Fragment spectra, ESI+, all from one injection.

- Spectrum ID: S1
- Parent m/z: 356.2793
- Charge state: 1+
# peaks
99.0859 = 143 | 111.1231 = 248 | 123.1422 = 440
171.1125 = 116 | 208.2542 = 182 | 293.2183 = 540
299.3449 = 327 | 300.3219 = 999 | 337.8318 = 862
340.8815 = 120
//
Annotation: Ion formula probably C20H38NO4+. This scan alone may not settle the call. Some main peaks are unassigned, so the spectrum may be mixed. RT = 1330 s

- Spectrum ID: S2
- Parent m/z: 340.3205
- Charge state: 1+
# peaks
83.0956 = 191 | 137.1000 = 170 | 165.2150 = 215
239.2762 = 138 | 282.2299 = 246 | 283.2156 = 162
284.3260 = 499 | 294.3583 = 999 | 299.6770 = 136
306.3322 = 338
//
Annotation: Ion formula probably C21H42NO2+. Some main peaks are unassigned, so the spectrum may be mixed. RT = 1330 s

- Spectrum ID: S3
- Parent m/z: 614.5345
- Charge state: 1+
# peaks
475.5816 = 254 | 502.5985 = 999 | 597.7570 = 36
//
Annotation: Likely inorganic or metal-containing ion. This scan alone may not settle the call. RT = 1315 s

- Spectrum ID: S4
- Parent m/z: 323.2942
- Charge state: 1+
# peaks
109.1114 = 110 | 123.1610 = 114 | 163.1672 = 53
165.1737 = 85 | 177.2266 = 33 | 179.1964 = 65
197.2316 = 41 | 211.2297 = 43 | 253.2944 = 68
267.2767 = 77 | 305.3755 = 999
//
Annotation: Composition C21H39O2+; not identified further. This scan alone may not settle the call. Some main peaks are unassigned, so the spectrum may be mixed. RT = 1340 s

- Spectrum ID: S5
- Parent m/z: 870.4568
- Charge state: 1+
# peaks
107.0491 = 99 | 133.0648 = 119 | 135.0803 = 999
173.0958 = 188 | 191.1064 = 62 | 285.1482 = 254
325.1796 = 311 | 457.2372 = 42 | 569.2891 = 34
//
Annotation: C54H64NO9+; most likely C54H60O9 as [M+NH4]+. No structure assigned. Class: Benzene and substituted derivatives. RT = 1311 s.
Peak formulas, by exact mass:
107.0491 C7H7O+
133.0648 C9H9O+
135.0803 C9H11O+
173.0958 C12H13O+
191.1064 C12H15O2+
285.1482 C18H21O3+
325.1796 C21H25O3+
457.2372 C30H33O4+
Possible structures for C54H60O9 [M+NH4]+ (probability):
16% CC1(C)c2ccc(cc2)OCC(O)COc2ccc(cc2)C(C)(C)c2ccc(cc2)OCC(O)COc2ccc(cc2)C(C)(C)c2ccc(cc2)OCC(O)COc2ccc1cc2
6% CC(C)(c1ccc(O)cc1)c1ccc(OCC(O)COc2ccc(C(C)(C)c3ccc(OCC(O)COc4ccc(C(C)(C)c5ccc(OCC6CO6)cc5)cc4)cc3)cc2)cc1 (in silico)
3% C=C(C)c1ccccc1OCC(O)COc1ccc(C(C)(C)c2ccc(OCC(O)COc3ccc(C(C)(C)c4ccc(OCC(O)COc5ccccc5)cc4)cc3)cc2)cc1 (in silico)
75% none of these

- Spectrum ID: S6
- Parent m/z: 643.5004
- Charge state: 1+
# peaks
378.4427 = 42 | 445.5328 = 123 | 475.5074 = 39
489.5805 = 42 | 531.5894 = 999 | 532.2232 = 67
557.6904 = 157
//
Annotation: Likely inorganic or metal-containing ion. This scan alone may not settle the call. RT = 1339 s

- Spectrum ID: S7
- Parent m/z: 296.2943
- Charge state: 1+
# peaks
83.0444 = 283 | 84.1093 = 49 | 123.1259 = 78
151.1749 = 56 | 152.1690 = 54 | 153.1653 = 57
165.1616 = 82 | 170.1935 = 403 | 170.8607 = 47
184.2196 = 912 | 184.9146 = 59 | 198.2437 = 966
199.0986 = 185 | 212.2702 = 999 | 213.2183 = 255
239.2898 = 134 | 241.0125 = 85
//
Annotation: Ion formula probably C19H38NO+. This scan alone may not settle the call. Some main peaks are unassigned, so the spectrum may be mixed. RT = 1322 s

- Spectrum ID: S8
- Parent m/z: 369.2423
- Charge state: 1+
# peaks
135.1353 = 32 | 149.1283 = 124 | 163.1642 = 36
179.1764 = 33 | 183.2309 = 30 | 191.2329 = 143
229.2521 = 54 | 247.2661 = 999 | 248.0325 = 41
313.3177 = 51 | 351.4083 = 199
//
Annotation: Composition C24H33O3+; not identified further. This scan alone may not settle the call. Some main peaks are unassigned, so the spectrum may be mixed. RT = 1319 s

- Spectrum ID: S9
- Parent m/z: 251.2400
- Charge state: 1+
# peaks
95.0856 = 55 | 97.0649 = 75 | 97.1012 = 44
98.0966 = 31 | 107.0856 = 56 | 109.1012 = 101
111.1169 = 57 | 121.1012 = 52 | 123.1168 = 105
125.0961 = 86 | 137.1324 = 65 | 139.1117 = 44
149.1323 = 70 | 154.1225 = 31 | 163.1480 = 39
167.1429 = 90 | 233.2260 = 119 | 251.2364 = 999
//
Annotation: Formula: undetermined. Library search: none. RT = 1323 s

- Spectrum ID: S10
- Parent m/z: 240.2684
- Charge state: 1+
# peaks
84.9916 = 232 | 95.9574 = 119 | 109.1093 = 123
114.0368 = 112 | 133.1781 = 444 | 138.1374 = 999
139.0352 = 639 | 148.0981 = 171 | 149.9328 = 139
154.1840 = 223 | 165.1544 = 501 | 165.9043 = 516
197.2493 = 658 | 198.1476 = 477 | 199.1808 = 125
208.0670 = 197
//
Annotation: Ion formula probably C16H34N+. This scan alone may not settle the call. Some main peaks are unassigned, so the spectrum may be mixed. RT = 1321 s

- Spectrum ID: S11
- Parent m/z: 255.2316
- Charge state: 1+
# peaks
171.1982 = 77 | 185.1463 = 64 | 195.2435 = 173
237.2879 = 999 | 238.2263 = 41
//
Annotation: Ion formula probably C16H31O2+. This scan alone may not settle the call. Some main peaks are unassigned, so the spectrum may be mixed. RT = 1331 s

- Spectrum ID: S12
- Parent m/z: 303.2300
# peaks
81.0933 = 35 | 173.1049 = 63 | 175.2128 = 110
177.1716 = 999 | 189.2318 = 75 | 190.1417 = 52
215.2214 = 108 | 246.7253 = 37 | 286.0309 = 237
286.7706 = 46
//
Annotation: Ion formula probably C20H31O2+. This scan alone may not settle the call. Some main peaks are unassigned, so the spectrum may be mixed. RT = 1317 s

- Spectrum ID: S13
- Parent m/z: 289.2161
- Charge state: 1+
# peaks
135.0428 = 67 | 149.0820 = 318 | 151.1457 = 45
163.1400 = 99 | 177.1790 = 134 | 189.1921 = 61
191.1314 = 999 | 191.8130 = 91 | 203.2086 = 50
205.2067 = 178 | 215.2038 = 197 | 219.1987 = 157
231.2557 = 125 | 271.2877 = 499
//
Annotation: Composition C19H29O2+; not identified further. This scan alone may not settle the call. Some main peaks are unassigned, so the spectrum may be mixed. RT = 1334 s

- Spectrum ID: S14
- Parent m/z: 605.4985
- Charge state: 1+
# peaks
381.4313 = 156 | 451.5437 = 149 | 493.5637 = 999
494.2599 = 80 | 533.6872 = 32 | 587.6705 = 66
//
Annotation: Likely inorganic or metal-containing ion. This scan alone may not settle the call. RT = 1324 s

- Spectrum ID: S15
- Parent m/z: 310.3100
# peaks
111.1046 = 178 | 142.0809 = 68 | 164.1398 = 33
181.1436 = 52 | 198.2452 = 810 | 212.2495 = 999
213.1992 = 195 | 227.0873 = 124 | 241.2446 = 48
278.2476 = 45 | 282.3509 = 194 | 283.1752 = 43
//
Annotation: Ion formula probably C20H40NO+. Some main peaks are unassigned, so the spectrum may be mixed. RT = 1310 s

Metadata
Source: Homo sapiens
Acquired on: LTQ Orbitrap Velos
Study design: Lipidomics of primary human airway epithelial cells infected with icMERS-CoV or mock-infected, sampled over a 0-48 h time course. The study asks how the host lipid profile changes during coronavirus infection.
Time: 12 h
Treatment: mock infection
Material: primary human airway epithelial cells
Method: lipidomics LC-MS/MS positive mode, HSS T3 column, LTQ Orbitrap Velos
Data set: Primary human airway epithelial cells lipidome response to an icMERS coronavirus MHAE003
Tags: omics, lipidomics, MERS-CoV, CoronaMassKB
